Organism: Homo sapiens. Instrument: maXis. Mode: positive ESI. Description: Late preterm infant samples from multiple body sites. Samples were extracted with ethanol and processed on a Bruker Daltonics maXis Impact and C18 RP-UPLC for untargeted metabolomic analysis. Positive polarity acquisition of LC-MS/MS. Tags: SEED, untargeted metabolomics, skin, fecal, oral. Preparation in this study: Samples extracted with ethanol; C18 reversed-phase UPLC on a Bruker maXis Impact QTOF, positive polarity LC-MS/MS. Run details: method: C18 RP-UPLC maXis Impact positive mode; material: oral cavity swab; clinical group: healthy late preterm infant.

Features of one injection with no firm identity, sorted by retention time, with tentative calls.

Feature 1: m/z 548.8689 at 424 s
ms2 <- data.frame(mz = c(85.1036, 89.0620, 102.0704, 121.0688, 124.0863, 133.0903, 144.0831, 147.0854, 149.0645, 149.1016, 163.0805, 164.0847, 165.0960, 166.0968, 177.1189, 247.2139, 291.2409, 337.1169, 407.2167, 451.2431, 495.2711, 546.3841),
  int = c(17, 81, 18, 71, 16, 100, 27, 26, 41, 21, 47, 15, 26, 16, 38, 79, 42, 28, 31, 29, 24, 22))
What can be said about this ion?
No confident match or formula.

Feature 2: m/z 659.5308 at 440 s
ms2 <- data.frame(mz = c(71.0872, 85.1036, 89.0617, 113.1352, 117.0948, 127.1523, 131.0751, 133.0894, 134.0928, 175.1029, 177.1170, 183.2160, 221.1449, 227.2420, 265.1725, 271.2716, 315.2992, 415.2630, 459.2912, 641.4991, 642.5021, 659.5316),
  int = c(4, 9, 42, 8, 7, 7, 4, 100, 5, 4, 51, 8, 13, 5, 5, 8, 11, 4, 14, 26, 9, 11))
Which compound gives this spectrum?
Best ion formula, uncertain: C39H72NaO6+. This spectrum alone may not be enough to confirm it. Some main peaks are unassigned, so the spectrum may be mixed.

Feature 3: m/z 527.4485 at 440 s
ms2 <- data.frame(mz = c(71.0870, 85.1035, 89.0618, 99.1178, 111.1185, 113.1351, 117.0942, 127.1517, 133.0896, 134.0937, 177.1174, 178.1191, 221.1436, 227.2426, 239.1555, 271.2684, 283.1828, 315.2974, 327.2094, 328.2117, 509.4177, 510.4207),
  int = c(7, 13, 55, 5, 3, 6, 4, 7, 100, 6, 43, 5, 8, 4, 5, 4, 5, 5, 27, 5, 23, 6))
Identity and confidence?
Fragments with one fitting formula: 89.0618 C4H9O2+, 71.0870 C5H11+. Often a marker: 89.0618 (polyethylene glycol unit); isomers are possible.

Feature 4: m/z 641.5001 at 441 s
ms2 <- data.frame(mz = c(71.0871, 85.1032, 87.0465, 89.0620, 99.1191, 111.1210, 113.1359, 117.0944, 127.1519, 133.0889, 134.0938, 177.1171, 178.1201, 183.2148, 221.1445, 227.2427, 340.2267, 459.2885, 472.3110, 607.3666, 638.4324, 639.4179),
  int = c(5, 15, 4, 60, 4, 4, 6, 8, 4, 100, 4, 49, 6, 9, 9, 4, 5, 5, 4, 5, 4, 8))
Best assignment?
Fragments with one fitting formula: 85.1032 C6H13+, 71.0871 C5H11+.

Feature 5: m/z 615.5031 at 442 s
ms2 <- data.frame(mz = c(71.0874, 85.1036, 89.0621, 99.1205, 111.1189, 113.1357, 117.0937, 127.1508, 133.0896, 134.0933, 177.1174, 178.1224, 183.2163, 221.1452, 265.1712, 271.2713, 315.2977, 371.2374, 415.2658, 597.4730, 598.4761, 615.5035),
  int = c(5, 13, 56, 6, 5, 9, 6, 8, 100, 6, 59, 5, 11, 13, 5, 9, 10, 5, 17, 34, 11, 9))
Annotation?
Fragments with one fitting formula: 111.1189 C8H15+, 71.0874 C5H11+.

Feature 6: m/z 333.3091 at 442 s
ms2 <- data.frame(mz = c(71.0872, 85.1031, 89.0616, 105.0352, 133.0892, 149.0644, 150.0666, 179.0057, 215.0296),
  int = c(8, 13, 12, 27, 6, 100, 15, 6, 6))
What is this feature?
Fragments with one fitting formula: 89.0616 C4H9O2+, 85.1031 C6H13+, 71.0872 C5H11+.

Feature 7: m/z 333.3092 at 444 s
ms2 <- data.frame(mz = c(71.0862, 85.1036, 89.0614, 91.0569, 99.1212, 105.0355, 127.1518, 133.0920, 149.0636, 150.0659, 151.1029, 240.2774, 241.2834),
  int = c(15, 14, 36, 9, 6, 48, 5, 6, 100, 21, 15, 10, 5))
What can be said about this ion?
Fragments with one fitting formula: 89.0614 C4H9O2+, 71.0862 C5H11+. Often a marker: 89.0614 (polyethylene glycol unit); isomers are possible.

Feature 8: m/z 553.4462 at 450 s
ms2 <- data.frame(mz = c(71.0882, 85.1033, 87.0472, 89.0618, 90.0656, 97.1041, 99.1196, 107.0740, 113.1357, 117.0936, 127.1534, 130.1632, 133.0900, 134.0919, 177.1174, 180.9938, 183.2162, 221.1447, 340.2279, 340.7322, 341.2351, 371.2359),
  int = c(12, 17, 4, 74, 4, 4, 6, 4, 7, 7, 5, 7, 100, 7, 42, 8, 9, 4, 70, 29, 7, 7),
  annotation = c(NA, NA, NA, NA, NA, NA, NA, NA, NA, NA, NA, NA, NA, NA, NA, NA, NA, NA, NA, NA, NA, "C15H35N2O8+"))
Identity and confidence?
Best ion formula, uncertain: C28H61N2O8+. Another ion of the same compound would help confirm this.

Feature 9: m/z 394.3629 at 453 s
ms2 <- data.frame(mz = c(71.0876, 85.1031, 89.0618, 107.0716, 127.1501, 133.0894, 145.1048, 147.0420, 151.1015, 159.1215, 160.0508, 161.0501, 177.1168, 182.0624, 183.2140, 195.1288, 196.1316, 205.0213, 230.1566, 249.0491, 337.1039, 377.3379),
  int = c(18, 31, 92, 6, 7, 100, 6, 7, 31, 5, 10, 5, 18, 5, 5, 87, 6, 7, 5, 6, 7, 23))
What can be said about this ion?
Precursor loses NH3 to 377.3379. Fragments with one fitting formula: 127.1501 C9H19+, 89.0618 C4H9O2+, 85.1031 C6H13+, 71.0876 C5H11+. Often a marker: 89.0618 (polyethylene glycol unit); isomers are possible.

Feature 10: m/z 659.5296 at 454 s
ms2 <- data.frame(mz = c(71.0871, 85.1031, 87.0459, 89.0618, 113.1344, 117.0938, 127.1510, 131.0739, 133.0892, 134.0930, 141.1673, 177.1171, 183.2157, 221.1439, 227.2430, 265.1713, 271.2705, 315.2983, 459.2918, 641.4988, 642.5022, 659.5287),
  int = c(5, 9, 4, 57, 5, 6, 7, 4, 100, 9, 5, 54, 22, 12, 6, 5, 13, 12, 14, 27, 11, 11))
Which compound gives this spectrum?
Fragments with one fitting formula: 113.1344 C8H17+, 85.1031 C6H13+.

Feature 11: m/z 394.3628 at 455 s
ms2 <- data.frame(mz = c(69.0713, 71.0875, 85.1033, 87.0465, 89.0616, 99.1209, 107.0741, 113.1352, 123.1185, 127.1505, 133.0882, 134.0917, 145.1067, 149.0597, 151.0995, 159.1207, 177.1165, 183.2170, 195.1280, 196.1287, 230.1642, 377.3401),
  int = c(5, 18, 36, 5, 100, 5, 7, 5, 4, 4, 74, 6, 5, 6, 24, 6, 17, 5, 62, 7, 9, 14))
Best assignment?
Fragments with one fitting formula: 89.0616 C4H9O2+, 71.0875 C5H11+. Often a marker: 89.0616 (polyethylene glycol unit); isomers are possible.

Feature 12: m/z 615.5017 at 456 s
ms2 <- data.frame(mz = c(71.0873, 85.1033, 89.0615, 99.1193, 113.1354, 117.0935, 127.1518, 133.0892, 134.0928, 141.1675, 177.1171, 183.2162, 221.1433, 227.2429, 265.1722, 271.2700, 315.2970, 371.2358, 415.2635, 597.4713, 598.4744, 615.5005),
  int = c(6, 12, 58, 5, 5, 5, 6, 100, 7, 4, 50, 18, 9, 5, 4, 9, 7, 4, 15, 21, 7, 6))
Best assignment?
Best ion formula, uncertain: C37H68NaO5+. This spectrum alone may not be enough to confirm it. Some main peaks are unassigned, so the spectrum may be mixed.

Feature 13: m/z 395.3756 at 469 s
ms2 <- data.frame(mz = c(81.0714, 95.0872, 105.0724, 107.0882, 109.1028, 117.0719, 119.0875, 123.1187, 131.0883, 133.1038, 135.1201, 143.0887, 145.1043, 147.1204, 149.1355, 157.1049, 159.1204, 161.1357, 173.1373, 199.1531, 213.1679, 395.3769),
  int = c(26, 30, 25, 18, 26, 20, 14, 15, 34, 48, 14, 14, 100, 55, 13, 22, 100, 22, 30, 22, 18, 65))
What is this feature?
Fragments with one fitting formula: 123.1187 C9H15+, 109.1028 C8H13+, 95.0872 C7H11+, 81.0714 C6H9+.

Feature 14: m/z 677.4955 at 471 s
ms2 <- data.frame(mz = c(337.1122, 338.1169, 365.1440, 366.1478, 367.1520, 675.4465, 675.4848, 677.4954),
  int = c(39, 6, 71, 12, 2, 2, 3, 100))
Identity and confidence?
Best ion formula, uncertain: C38H70NaO8+. Another ion of the same compound would help confirm this.

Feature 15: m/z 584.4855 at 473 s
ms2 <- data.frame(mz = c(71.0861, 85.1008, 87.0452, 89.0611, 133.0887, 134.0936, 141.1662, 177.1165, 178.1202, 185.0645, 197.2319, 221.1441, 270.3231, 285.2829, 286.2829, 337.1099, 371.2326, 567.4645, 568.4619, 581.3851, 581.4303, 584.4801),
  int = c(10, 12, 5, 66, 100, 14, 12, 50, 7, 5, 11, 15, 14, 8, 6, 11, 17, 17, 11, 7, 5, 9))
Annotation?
Fragments with one fitting formula: 89.0611 C4H9O2+, 87.0452 C4H7O2+, 85.1008 C6H13+, 71.0861 C5H11+. Often a marker: 89.0611 (polyethylene glycol unit); isomers are possible.
